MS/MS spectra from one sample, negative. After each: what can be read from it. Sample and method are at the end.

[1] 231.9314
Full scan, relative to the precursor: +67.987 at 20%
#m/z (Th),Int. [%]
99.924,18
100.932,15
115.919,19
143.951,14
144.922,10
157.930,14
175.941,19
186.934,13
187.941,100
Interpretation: Reads as inorganic or metal-containing ion. RT = 1077 s Energy setting: 21.5.

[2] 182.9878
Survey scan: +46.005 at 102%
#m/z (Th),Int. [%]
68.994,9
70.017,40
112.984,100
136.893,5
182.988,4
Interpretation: Reads as inorganic or metal-containing ion. This scan alone may not settle the call. RT = 1067 s Energy setting: 21.5.

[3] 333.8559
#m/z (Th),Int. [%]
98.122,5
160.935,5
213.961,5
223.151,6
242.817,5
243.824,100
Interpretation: Reads as inorganic or metal-containing ion. RT = 1086 s Energy setting: 21.5.

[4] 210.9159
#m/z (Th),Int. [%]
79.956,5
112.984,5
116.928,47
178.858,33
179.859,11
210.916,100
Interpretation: Reads as inorganic or metal-containing ion. RT = 1087 s Energy setting: 21.5.

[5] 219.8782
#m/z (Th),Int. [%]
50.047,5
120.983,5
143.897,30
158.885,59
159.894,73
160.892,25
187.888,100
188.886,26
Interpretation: Reads as inorganic or metal-containing ion. RT = 1089 s Energy setting: 21.5.

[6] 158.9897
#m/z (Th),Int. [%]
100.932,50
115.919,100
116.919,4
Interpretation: Reads as inorganic or metal-containing ion. The spectrum may be mixed. RT = 1066 s Energy setting: 21.5.

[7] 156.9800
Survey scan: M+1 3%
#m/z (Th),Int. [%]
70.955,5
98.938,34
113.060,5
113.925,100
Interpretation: Reads as inorganic or metal-containing ion. RT = 1072 s Energy setting: 21.5.

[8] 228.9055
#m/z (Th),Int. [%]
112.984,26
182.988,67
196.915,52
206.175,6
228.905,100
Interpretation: Reads as inorganic or metal-containing ion. RT = 1086 s Energy setting: 21.5.

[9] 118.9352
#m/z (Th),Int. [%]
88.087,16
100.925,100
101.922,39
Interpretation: Reads as inorganic or metal-containing ion. This scan alone may not settle the call. The spectrum may be mixed. RT = 1086 s Energy setting: 21.5.

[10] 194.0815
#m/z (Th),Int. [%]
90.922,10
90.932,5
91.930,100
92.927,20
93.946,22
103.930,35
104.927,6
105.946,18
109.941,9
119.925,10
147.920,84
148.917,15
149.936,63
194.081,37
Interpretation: Reads as inorganic or metal-containing ion. The spectrum may be mixed. RT = 1075 s Energy setting: 21.5.

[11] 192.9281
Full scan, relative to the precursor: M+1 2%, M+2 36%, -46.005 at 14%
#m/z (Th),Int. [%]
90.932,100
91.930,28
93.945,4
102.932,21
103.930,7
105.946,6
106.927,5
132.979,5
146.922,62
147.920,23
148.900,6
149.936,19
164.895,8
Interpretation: Reads as inorganic or metal-containing ion. RT = 1080 s Energy setting: 21.5.

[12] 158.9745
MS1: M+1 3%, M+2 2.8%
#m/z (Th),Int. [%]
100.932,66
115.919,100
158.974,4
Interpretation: Reads as inorganic or metal-containing ion. RT = 1075 s Energy setting: 21.5.

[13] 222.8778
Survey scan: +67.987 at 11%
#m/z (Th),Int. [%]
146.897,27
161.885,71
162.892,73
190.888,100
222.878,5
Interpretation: Reads as inorganic or metal-containing ion. RT = 1073 s Energy setting: 21.5.

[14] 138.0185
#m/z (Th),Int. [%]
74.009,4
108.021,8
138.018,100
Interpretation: Reads as inorganic or metal-containing ion. This scan alone may not settle the call. RT = 1081 s Energy setting: 21.5.

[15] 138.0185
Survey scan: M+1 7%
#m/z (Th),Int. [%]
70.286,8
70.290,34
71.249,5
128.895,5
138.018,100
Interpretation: Reads as inorganic or metal-containing ion. This scan alone may not settle the call. RT = 1071 s Energy setting: 21.5.

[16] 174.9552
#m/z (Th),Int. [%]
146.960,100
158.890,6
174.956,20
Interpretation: Reads as inorganic or metal-containing ion. This scan alone may not settle the call. RT = 1078 s Energy setting: 21.5.

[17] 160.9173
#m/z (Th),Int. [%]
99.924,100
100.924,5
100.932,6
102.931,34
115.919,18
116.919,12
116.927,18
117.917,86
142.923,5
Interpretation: Reads as inorganic or metal-containing ion. The spectrum may be mixed. RT = 1073 s Energy setting: 21.5.

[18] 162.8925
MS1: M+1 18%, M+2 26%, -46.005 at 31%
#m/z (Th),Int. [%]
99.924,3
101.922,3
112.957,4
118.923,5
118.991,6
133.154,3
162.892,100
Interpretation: Reads as inorganic or metal-containing ion. RT = 1084 s Energy setting: 21.5.

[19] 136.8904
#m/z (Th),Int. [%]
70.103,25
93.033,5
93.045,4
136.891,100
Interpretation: Reads as inorganic or metal-containing ion. This scan alone may not settle the call. RT = 1071 s Energy setting: 21.5.

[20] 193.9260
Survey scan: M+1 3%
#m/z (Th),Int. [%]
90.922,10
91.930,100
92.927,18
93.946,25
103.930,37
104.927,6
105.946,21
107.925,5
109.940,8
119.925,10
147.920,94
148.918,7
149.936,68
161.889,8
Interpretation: Reads as inorganic or metal-containing ion. RT = 1069 s Energy setting: 21.5.

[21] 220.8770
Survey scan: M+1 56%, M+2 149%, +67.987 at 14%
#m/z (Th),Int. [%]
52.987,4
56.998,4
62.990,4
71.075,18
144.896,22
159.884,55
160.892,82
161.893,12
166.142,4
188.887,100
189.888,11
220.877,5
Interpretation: Reads as inorganic or metal-containing ion. RT = 1088 s Energy setting: 21.5.

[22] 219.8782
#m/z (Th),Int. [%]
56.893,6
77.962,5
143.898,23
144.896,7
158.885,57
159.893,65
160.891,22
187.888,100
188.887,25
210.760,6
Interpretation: Reads as inorganic or metal-containing ion. RT = 1067 s Energy setting: 21.5.

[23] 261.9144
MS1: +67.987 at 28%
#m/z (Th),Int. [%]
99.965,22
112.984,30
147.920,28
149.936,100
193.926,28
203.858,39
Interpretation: Reads as inorganic or metal-containing ion. RT = 1067 s Energy setting: 21.5.

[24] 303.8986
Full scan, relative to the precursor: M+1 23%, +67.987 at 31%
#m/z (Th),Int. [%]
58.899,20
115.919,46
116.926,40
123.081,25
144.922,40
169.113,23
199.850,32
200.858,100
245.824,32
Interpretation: Reads as inorganic or metal-containing ion. RT = 1088 s Energy setting: 21.5.

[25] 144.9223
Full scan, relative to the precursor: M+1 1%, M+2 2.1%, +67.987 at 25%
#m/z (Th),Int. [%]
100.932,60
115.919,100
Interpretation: Reads as inorganic or metal-containing ion. RT = 1086 s Energy setting: 21.5.

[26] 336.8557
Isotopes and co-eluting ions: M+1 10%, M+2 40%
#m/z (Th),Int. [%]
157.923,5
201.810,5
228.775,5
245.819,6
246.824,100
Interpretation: Reads as inorganic or metal-containing ion. RT = 1085 s Energy setting: 21.5.

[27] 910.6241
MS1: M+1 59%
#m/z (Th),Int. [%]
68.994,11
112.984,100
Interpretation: Ion formula probably C48H89NNaO13-. Another ion of the same compound would help confirm this. RT = 1074 s Energy setting: 21.5.

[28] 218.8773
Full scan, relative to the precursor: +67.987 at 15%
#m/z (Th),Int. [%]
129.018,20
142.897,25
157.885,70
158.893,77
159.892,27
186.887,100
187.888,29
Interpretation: Reads as inorganic or metal-containing ion. RT = 1076 s Energy setting: 21.5.

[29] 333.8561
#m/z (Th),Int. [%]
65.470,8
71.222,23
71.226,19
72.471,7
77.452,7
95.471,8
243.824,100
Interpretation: Reads as inorganic or metal-containing ion. This scan alone may not settle the call. RT = 1073 s Energy setting: 21.5.

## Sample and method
Organism or sample type: Solanum lycopersicum
MS platform: Thermo Q Exactive Plus Orbitrap
Preparation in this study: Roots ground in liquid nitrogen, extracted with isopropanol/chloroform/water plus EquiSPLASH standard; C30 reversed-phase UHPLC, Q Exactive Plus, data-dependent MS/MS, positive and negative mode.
Method: C30 reversed phase, negative mode
Material: roots
Extract: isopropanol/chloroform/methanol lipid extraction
Treatment: hypoxia (48 h waterlogging)
Strain: Moneymaker
Dataset: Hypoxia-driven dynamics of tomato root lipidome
